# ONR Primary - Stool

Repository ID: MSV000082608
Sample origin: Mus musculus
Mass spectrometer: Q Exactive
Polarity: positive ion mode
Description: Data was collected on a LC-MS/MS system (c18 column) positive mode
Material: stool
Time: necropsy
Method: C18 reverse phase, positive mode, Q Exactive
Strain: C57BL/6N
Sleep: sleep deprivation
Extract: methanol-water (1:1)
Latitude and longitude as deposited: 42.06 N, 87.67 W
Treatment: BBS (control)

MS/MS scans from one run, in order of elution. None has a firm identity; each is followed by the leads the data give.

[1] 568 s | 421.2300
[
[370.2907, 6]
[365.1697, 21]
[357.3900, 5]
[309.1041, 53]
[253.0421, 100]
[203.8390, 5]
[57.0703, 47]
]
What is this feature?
Tentative formulas, best first: C26H33N2OS+, score 0.70. Top candidate: [M+H]+ of C26H32N2OS. If C26H33N2OS+: fragments: 309.1041 C18H17N2OS+, 253.0421 C14H9N2OS+, 57.0703 C4H9+.

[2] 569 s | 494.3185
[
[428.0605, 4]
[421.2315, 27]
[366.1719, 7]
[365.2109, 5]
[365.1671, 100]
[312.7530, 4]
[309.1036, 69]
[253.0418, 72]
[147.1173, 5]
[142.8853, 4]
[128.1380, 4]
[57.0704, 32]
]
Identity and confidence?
By mass alone: 147.1173 C11H15+, 57.0704 C4H9+.

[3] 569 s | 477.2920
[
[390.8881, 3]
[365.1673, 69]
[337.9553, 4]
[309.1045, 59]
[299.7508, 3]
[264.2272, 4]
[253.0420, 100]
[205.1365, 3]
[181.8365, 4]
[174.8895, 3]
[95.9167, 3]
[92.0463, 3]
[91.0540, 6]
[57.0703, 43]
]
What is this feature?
Best ion formula, uncertain: C28H43FO3P+.
Annotated peaks: m/z 365.1673 C20H27FO3P+ (loss of C8H16) | m/z 309.1045 C16H19FO3P+ (loss of C12H24) | m/z 91.0540 C7H7+ | m/z 57.0703 C4H9+
Possible structures for C28H42FO3P [M+H]+ (probability): CC(C)(C)c1ccc(OP(=O)(F)Oc2ccc(C(C)(C)C)cc2C(C)(C)C)c(C(C)(C)C)c1 0.49 | other 0.51

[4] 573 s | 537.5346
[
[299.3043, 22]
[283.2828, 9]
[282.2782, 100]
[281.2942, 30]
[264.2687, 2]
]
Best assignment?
Tentatively N-[2-(hexadecanoylamino)ethyl]hexadecanamide, CCCCCCCCCCCCCCCC(=O)NCCNC(=O)CCCCCCCCCCCCCCC or a related isomer (C34H68N2O2, [M+H]+).
Annotated peaks: m/z 299.3043 C18H39N2O+ | m/z 282.2782 C18H36NO+ | m/z 281.2942 C18H37N2+
Possible structures for C34H68N2O2 [M+H]+ (probability): N-[2-(hexadecanoylamino)ethyl]hexadecanamide, CCCCCCCCCCCCCCCC(=O)NCCNC(=O)CCCCCCCCCCCCCCC 0.68 | other 0.32

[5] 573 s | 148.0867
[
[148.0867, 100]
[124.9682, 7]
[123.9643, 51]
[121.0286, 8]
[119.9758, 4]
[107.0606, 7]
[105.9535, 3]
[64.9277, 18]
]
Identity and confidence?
Ion formula C8H10N3+; adduct and structure open. A better scan would help confirm this.

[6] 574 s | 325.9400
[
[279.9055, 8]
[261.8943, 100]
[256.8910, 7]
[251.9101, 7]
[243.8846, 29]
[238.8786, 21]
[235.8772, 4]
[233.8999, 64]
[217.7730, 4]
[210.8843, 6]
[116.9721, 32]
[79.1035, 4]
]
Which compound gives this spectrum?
Reads as inorganic or metal-containing ion.

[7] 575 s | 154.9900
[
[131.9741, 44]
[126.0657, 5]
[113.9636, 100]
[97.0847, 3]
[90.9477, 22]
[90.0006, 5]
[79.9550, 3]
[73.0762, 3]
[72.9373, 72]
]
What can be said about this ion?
Reads as inorganic or metal-containing ion.

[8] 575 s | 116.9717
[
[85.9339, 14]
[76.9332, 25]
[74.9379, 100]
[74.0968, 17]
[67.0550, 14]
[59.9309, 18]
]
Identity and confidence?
Reads as inorganic or metal-containing ion.

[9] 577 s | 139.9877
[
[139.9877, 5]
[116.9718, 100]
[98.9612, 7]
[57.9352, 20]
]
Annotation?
Reads as inorganic or metal-containing ion.

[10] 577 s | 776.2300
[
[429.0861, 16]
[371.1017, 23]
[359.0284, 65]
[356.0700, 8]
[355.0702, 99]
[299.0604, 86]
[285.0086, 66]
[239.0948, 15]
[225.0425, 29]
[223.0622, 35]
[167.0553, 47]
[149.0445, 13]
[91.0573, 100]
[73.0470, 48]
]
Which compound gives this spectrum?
Reads as siloxane background ion.

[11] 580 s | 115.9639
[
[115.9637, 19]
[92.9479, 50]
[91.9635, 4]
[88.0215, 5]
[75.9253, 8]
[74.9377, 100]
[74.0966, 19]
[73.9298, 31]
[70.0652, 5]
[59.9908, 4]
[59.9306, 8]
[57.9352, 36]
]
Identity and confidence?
Reads as inorganic or metal-containing ion.

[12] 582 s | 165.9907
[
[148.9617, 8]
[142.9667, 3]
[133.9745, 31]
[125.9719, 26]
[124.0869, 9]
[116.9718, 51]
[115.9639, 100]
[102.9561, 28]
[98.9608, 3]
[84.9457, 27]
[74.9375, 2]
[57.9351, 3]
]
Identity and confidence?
Reads as inorganic or metal-containing ion.

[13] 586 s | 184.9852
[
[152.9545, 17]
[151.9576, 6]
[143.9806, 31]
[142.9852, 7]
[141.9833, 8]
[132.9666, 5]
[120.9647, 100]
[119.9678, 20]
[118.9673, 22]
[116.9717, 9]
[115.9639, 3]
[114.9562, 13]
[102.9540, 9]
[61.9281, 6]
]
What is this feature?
Reads as inorganic or metal-containing ion.

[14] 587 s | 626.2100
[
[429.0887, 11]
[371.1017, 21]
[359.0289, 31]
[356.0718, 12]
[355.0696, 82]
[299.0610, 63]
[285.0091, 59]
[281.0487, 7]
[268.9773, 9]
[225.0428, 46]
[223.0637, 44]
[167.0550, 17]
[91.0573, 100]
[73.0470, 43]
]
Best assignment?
Reads as siloxane background ion.

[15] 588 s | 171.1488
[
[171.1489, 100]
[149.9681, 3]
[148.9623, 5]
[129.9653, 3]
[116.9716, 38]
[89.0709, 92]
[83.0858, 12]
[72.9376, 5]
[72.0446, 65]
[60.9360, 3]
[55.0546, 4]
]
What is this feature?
[M+H]+ of C9H18N2O; best candidate, uncertain: 3-Cyclohexyl-1,1-dimethylurea, CN(C)C(=O)NC1CCCCC1.
Annotated peaks: m/z 171.1489 C9H19N2O+ (precursor) | m/z 89.0709 C3H9N2O+ (loss of C6H10) | m/z 83.0858 C6H11+ (loss of C3H8N2O) | m/z 72.0446 C3H6NO+ (loss of C6H13N) | m/z 55.0546 C4H7+ (loss of C5H12N2O)
Possible structures for C9H18N2O [M+H]+ (probability): 3-Cyclohexyl-1,1-dimethylurea, CN(C)C(=O)NC1CCCCC1 0.58 | other 0.42
